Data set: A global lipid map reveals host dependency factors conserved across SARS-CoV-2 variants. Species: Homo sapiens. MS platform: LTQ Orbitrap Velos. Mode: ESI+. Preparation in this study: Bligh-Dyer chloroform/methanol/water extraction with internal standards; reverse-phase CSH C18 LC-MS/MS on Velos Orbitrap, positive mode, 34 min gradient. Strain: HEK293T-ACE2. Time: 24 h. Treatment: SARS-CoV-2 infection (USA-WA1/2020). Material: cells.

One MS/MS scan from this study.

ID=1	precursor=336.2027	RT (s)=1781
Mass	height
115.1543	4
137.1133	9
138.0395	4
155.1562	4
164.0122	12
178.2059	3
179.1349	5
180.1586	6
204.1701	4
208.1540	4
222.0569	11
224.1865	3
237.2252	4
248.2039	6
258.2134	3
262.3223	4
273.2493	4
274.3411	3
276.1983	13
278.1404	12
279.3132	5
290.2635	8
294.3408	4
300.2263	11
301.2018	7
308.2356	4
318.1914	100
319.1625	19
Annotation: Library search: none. Ranked ion formulas (unconfirmed): C15H30NO7+ 0.40. Losses from the precursor: H2O to 318.1914, HCl to 300.2263.
